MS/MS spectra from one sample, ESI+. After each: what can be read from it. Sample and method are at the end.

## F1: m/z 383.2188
- +++ > 33 %: 69.0704 [C5H9+] / 81.0704 [C6H9+] / 83.0860 [C6H11+] / 95.0859 [C7H11+] / 107.0857 [C8H11+] / 109.1014 [C8H13+] / 121.1013 / 123.1169 / 133.1012
- ++ 8–33 %: 57.0705 [C4H9+] / 93.0702 [C7H9+] / 97.1014 [C7H13+] / 135.1168 / 147.1168
-> Ion formula probably C22H32NaO4+. It comes off at 9.8 min.

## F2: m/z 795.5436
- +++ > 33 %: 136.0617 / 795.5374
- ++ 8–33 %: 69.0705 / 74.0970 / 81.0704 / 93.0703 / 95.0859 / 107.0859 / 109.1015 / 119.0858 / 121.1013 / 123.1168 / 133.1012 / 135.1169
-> By mass alone: 136.0617 C5H6N5+, 119.0858 C9H11+, 109.1015 C8H13+, 107.0859 C8H11+, 95.0859 C7H11+, 93.0703 C7H9+, 81.0704 C6H9+, 74.0970 C4H12N+. It comes off at 9.8 min.

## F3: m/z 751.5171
- +++ > 33 %: 751.5174 [C37H76NaO13+ precursor]
- ++ 8–33 %: 74.0970
- + ≤ 8 %: 60.0450 / 81.0704 [C6H9+] / 93.0703 [C7H9+] / 95.0858 [C7H11+] / 107.0857 [C8H11+] / 109.1014 [C8H13+] / 119.0856 [C9H11+] / 121.1013 / 133.1011 / 159.1168 / 211.1480 [C16H19+] / 267.2100
-> Ion formula probably C37H76NaO13+. Another ion of the same compound would help confirm this. It comes off at 9.8 min.

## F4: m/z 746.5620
- +++ > 33 %: 57.0706 [C4H9+] / 71.0861 [C5H11+] / 74.0970 / 81.0704 [C6H9+] / 89.0602 [C4H9O2+] / 123.1169 / 133.0858 / 169.1221 [C10H17O2+] / 215.1273 [C11H19O4+]
- ++ 8–33 %: 93.0703 [C7H9+] / 95.0859 [C7H11+] / 107.0858 [C8H11+] / 109.1015 [C8H13+] / 133.1010
-> Ion formula probably C37H80NO13+. This scan alone may not settle the call. It comes off at 9.8 min.

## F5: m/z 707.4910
- +++ > 33 %: 707.4919 [C35H72NaO12+ precursor]
- ++ 8–33 %: 74.0970
- + ≤ 8 %: 57.0705 [C4H9+] / 81.0704 [C6H9+] / 93.0703 [C7H9+] / 95.0859 [C7H11+] / 107.0857 [C8H11+] / 109.1015 [C8H13+] / 119.0857 [C9H11+] / 121.1012 / 133.1010 / 136.0617 / 151.0615 / 191.1790 [C14H23+]
-> Ion formula probably C35H72NaO12+. Another ion of the same compound would help confirm this. It comes off at 9.8 min.

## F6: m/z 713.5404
- +++ > 33 %: 59.0498 [C3H7O+]
- ++ 8–33 %: 57.0705 [C4H9+] / 74.0970
- + ≤ 8 %: 57.0342 / 60.0531 / 81.0704 [C6H9+] / 93.0702 / 95.0859 [C7H11+] / 107.0857 / 109.1014 / 115.1119 [C7H15O+] / 117.0911 [C6H13O2+] / 121.1013 / 173.1537 [C10H21O2+]
-> Ion formula probably C37H77O12+. It comes off at 9.9 min.
Candidates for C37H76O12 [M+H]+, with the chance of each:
- CCCCOCC(C)OCC(C)OCC(C)OCC(C)OCC(C)OCC(C)OCC(C)OCC(C)OCC(C)OCC(C)OCC(C)O, p=0.37
- CCCCOC(C)COC(C)COC(C)COC(C)COC(C)COC(C)COC(C)COC(C)COC(C)COC(C)COC(C)CO, p=0.13
- none of these, p=0.50

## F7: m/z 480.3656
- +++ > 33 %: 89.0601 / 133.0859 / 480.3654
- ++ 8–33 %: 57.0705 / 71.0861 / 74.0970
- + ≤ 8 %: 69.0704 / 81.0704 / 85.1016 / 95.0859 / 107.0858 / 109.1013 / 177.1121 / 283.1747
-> By mass alone: 109.1013 C8H13+, 107.0858 C8H11+, 95.0859 C7H11+, 89.0601 C4H9O2+, 85.1016 C6H13+, 81.0704 C6H9+, 74.0970 C4H12N+, 69.0704 C5H9+. It comes off at 9.9 min.

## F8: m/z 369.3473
- +++ > 33 %: 106.0865 [C4H12NO2+] / 308.2942
- ++ 8–33 %: 57.0705 [C4H9+] / 69.0705 [C5H9+] / 74.0606 [C3H8NO+] / 81.0704 [C6H9+] / 83.0860 [C6H11+] / 88.0761 [C4H10NO+] / 92.0710 [C3H10NO2+] / 95.0859 [C7H11+] / 198.1850 [C12H24NO+ (C10H21NO lost)] / 267.1739 / 309.2989
- + ≤ 8 %: 93.0702 [C7H9+]
-> Ion formula probably C22H45N2O2+. Another ion of the same compound would help confirm this. It comes off at 9.9 min.

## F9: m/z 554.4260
- +++ > 33 %: 255.2314 [C16H31O2+]
- ++ 8–33 %: 89.0601 [C4H9O2+] / 256.2349
- + ≤ 8 %: 57.0705 [C4H9+] / 67.0548 / 69.0704 / 71.0861 / 74.0970 / 81.0704 [C6H9+] / 95.0859 [C7H11+] / 107.0857 / 109.1014 / 123.1169 / 133.0857
-> Likely CCCCCCCCCCCCCC(=O)OCCOCCOCCOCCOCCOCCOCCO or a close isomer (C28H56O9, [M+NH4]+). It comes off at 9.9 min.
Candidates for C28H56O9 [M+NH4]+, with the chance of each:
- CCCCCCCCCCCCCC(=O)OCCOCCOCCOCCOCCOCCOCCO, p=0.72
- none of these, p=0.28

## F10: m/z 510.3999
- +++ > 33 %: 255.2315 [C16H31O2+]
- ++ 8–33 %: 74.0970 / 89.0601 [C4H9O2+] / 95.0859 [C7H11+] / 161.0959 [C11H13O+] / 256.2349
- + ≤ 8 %: 57.0705 [C4H9+] / 69.0704 [C5H9+] / 81.0704 [C6H9+] / 93.0703 [C7H9+] / 107.0857 [C8H11+] / 109.1014 [C8H13+] / 121.1013 / 133.1010
-> Ion formula probably C26H56NO8+. This spectrum alone may not be enough to confirm it. It comes off at 10.0 min.

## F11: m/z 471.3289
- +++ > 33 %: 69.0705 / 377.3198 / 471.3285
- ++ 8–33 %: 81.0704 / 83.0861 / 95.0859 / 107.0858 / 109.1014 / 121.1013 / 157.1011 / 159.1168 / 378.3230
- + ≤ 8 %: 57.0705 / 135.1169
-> By mass alone: 109.1014 C8H13+, 107.0858 C8H11+, 95.0859 C7H11+, 83.0861 C6H11+, 81.0704 C6H9+. It comes off at 10.0 min.

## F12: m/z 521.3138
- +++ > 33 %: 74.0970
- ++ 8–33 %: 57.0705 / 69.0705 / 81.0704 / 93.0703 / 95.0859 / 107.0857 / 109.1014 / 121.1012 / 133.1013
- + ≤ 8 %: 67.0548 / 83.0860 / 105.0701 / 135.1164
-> By mass alone: 109.1014 C8H13+, 107.0857 C8H11+, 105.0701 C8H9+, 95.0859 C7H11+, 93.0703 C7H9+, 83.0860 C6H11+, 81.0704 C6H9+, 74.0970 C4H12N+, 67.0548 C5H7+. It comes off at 10.0 min.

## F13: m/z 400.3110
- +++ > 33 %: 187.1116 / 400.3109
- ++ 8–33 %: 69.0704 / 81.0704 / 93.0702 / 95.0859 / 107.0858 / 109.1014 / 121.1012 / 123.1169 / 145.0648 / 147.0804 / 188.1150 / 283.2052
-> By mass alone: 145.0648 C10H9O+, 109.1014 C8H13+, 107.0858 C8H11+, 95.0859 C7H11+, 93.0702 C7H9+, 81.0704 C6H9+, 69.0704 C5H9+. It comes off at 10.0 min.

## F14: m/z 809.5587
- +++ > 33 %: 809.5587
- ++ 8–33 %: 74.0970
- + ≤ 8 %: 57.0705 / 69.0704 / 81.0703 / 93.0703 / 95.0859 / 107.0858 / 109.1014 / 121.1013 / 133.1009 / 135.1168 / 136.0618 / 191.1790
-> By mass alone: 136.0618 C5H6N5+, 109.1014 C8H13+, 107.0858 C8H11+, 95.0859 C7H11+, 93.0703 C7H9+, 81.0703 C6H9+, 74.0970 C4H12N+, 69.0704 C5H9+. It comes off at 10.0 min.

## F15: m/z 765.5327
- +++ > 33 %: 765.5329 [C38H78NaO13+ precursor]
- + ≤ 8 %: 69.0704 [C5H9+] / 74.0969 / 81.0704 [C6H9+] / 85.0567 / 93.0702 [C7H9+] / 95.0858 [C7H11+] / 107.0857 [C8H11+] / 109.1013 [C8H13+] / 119.0857 [C9H11+] / 121.1012 / 133.1015 / 147.1168 / 191.1790 [C14H23+]
-> Ion C38H78NaO13+, likely [M+Na]+ of C38H78O13; structure open. Another ion of the same compound would help confirm this. It comes off at 10.0 min.

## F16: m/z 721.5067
- +++ > 33 %: 721.5060 [C36H74NaO12+ precursor]
- + ≤ 8 %: 57.0705 [C4H9+] / 69.0705 [C5H9+] / 74.0970 / 81.0704 [C6H9+] / 93.0703 [C7H9+] / 95.0859 [C7H11+] / 107.0857 [C8H11+] / 109.1014 [C8H13+] / 121.1012 / 133.1012 / 136.0616 / 151.0614 / 191.1792 [C14H23+]
-> Ion formula probably C36H74NaO12+. Another ion of the same compound would help confirm this. It comes off at 10.0 min.

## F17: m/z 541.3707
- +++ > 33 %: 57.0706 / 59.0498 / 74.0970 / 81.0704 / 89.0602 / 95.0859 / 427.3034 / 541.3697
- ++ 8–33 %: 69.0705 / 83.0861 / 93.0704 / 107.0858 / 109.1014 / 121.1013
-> By mass alone: 109.1014 C8H13+, 107.0858 C8H11+, 95.0859 C7H11+, 93.0704 C7H9+, 89.0602 C4H9O2+, 83.0861 C6H11+, 81.0704 C6H9+, 74.0970 C4H12N+. It comes off at 10.1 min.

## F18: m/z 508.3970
- +++ > 33 %: 69.0705 [C5H9+] / 86.0969 [C5H12N+] / 118.1228 [C6H16NO+]
- ++ 8–33 %: 55.0549 [C4H7+] / 57.0705 [C4H9+] / 74.0970 [C4H12N+] / 81.0704 [C6H9+] / 83.0860 [C6H11+] / 95.0859 [C7H11+] / 97.1015 [C7H13+] / 109.1014 [C8H13+] / 111.1171 [C8H15+] / 123.1168 / 394.4038
-> Ion formula probably C28H55NNaO5+. Another ion of the same compound would help confirm this. It comes off at 10.1 min.

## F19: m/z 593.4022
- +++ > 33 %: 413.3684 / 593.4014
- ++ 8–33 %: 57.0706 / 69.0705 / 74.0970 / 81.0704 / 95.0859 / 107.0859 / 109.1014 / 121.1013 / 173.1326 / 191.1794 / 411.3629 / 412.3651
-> By mass alone: 109.1014 C8H13+, 107.0859 C8H11+, 95.0859 C7H11+, 81.0704 C6H9+, 74.0970 C4H12N+. It comes off at 10.1 min.

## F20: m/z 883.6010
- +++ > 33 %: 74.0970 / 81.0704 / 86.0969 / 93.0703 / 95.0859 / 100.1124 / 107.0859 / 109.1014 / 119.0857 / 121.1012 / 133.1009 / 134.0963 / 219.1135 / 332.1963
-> By mass alone: 134.0963 C9H12N+, 119.0857 C9H11+, 109.1014 C8H13+, 107.0859 C8H11+, 100.1124 C6H14N+, 95.0859 C7H11+, 93.0703 C7H9+, 86.0969 C5H12N+, 81.0704 C6H9+, 74.0970 C4H12N+. It comes off at 10.1 min.

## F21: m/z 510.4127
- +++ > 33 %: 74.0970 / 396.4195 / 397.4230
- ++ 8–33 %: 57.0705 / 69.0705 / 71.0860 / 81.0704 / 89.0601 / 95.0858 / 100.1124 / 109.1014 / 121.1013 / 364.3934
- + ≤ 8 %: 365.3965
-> By mass alone: 109.1014 C8H13+, 100.1124 C6H14N+, 95.0858 C7H11+, 89.0601 C4H9O2+, 81.0704 C6H9+, 74.0970 C4H12N+, 71.0860 C5H11+, 69.0705 C5H9+. It comes off at 10.1 min.

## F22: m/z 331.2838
- +++ > 33 %: 57.0706 [C4H9+] / 69.0705 [C5H9+] / 71.0861 [C5H11+] / 81.0704 [C6H9+] / 85.1017 [C6H13+] / 95.0859 [C7H11+] / 107.0859 [C8H11+] / 109.1014 [C8H13+] / 121.1014 / 149.1325 [C11H17+ (C8H22O4 lost)] / 203.1064
- ++ 8–33 %: 67.0549 [C5H7+] / 123.1170 / 315.1953
-> Probably MG 16:0, C19H38O4, as [M+H]+. It comes off at 10.1 min.

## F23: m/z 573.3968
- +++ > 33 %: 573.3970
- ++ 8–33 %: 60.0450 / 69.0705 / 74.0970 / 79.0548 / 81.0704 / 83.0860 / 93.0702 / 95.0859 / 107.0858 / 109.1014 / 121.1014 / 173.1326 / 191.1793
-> By mass alone: 109.1014 C8H13+, 107.0858 C8H11+, 95.0859 C7H11+, 93.0702 C7H9+, 83.0860 C6H11+, 81.0704 C6H9+, 79.0548 C6H7+, 74.0970 C4H12N+. It comes off at 10.2 min.

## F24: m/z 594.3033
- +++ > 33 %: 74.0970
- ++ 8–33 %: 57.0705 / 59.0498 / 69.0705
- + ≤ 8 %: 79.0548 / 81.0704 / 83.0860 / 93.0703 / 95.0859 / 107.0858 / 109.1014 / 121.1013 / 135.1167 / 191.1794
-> Formula candidates: C27H49NO11P+ 0.33; C32H45NNaO8+ 0.24. By mass alone: 95.0859 C7H11+, 81.0704 C6H9+, 74.0970 C4H12N+, 69.0705 C5H9+. It comes off at 10.2 min.

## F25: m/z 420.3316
- +++ > 33 %: 171.1377 [C10H19O2+ (piece *CCOC(=O)C(CC)CCCC)]
- ++ 8–33 %: 57.0705 [C4H9+ (piece *CCCC)] / 172.1412
- + ≤ 8 %: 59.0499 / 69.0705 [C5H9+] / 73.0290 [C3H5O2+] / 74.0969 / 83.0858 / 87.0444 / 150.0773
-> Likely Triethylene glycol bis(2-ethylhexanoate), CCCCC(CC)C(=O)OCCOCCOCCOC(=O)C(CC)CCCC (C22H42O6, [M+NH4]+). It comes off at 10.2 min.
Candidates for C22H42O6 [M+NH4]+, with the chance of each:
- Triethylene glycol bis(2-ethylhexanoate), CCCCC(CC)C(=O)OCCOCCOCCOC(=O)C(CC)CCCC, p=0.85
- none of these, p=0.15

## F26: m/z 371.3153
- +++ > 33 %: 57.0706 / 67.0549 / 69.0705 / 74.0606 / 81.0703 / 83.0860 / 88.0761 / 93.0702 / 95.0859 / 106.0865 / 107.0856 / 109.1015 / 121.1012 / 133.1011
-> By mass alone: 109.1015 C8H13+, 107.0856 C8H11+, 106.0865 C4H12NO2+, 95.0859 C7H11+, 93.0702 C7H9+, 88.0761 C4H10NO+, 83.0860 C6H11+, 81.0703 C6H9+, 74.0606 C3H8NO+. It comes off at 10.2 min.

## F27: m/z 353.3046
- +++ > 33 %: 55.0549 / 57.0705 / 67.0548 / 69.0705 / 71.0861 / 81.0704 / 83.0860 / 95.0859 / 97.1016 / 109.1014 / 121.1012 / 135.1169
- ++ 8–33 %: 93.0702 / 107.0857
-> By mass alone: 109.1014 C8H13+, 107.0857 C8H11+, 97.1016 C7H13+, 95.0859 C7H11+, 93.0702 C7H9+, 83.0860 C6H11+, 81.0704 C6H9+, 71.0861 C5H11+. It comes off at 10.2 min.

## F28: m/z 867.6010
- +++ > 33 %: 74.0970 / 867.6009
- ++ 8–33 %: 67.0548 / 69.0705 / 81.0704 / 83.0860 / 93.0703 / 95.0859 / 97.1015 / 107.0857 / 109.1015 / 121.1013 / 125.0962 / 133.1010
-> By mass alone: 125.0962 C8H13O+, 109.1015 C8H13+, 107.0857 C8H11+, 97.1015 C7H13+, 95.0859 C7H11+, 93.0703 C7H9+, 83.0860 C6H11+, 81.0704 C6H9+, 74.0970 C4H12N+, 69.0705 C5H9+. It comes off at 10.2 min.

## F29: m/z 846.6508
- +++ > 33 %: 59.0498 [C3H7O+]
- ++ 8–33 %: 74.0970 / 115.1119 [C7H15O+] / 117.0911 [C6H13O2+]
- + ≤ 8 %: 60.0532 / 71.0861 / 81.0704 / 95.0859 / 101.0964 / 107.0859 / 109.1014 / 115.0755 / 173.1540 [C10H21O2+] / 271.1898
-> Ion formula probably C43H92NO14+. This spectrum alone may not be enough to confirm it. It comes off at 10.3 min.

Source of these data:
Source given for the study: environmental samples
Mass spectrometer: Q Exactive HF
Preparation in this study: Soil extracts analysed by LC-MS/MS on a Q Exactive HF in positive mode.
Run details: method: positive mode LC-MS/MS, Q Exactive HF; setting: forest; material: forest soil
Title: Tuebingen Forest Soil Meta-Metabolome
